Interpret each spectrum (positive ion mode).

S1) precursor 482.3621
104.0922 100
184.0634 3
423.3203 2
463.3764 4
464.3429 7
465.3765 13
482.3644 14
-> Composition C24H53NO6P+; not identified further. This scan alone may not settle the call. RT = 493 s

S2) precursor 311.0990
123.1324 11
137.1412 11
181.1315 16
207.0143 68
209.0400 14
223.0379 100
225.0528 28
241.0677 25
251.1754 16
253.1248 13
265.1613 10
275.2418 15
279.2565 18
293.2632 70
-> Likely siloxane background ion. This scan alone may not settle the call. RT = 500 s

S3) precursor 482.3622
104.1072 100 C5H14NO+
125.0003 4
184.0741 20 C5H15NO4P+
482.3620 59 precursor
-> Likely the lipid LPC O-16:0 (C24H52NO6P, [M+H]+). RT = 501 s

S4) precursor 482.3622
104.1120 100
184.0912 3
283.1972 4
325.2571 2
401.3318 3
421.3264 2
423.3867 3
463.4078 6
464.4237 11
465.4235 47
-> Composition C24H53NO6P+; not identified further. This scan alone may not settle the call. Some main peaks are unassigned, so the spectrum may be mixed. RT = 502 s

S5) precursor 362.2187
91.0540 10 C7H7+
95.0857 16 C7H11+
97.0650 40 C6H9O+
99.0443 50 C5H7O2+
101.0599 32 C5H9O2+
111.0810 9 C7H11O+
113.0602 34 C6H9O2+
115.0757 21 C6H11O2+
123.0809 22 C8H11O+
132.1385 20
157.0866 14 C8H13O3+
269.3052 13
303.2183 100 C16H31O5+ (CHNO2 lost)
321.2281 23
-> Composition C17H32NO7+; not identified further. This scan alone may not settle the call. RT = 504 s

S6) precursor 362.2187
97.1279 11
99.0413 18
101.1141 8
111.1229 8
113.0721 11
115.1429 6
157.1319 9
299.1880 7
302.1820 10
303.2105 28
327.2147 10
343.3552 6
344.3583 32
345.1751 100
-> Ion formula probably C17H32NO7+. This scan alone may not settle the call. RT = 504 s

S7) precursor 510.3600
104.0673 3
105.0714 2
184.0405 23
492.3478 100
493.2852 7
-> Candidate ion formulas, none certain: C32H48NO4+, score 0.89. If right, neutral C32H47NO4, [M+H]+. If C32H48NO4+: assigned ions: 492.3478 C32H46NO3+, 184.0405 C11H6NO2+. RT = 506 s

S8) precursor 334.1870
95.0849 24 C7H11+
97.0648 100 C6H9O+
99.0443 69 C5H7O2+
101.0596 50 C5H9O2+
109.0649 31 C7H9O+
113.0598 70 C6H9O2+
115.0754 73 C6H11O2+
123.0806 25 C8H11O+
127.0757 20 C7H11O2+
131.0709 48 C6H11O3+
169.0865 55 C9H13O3+ (C6H15NO4 lost)
215.1287 86 C11H19O4+ (C4H9NO3 lost)
241.2715 24
-> Ion formula probably C15H28NO7+. This spectrum alone may not be enough to confirm it. RT = 507 s

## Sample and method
MS platform: LTQ Velos ETD
Study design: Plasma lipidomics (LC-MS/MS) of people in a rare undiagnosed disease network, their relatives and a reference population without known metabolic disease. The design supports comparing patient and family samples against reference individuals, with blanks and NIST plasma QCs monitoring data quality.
Method: LC-MS/MS lipidomics positive mode
Run type: pooled QC
Project: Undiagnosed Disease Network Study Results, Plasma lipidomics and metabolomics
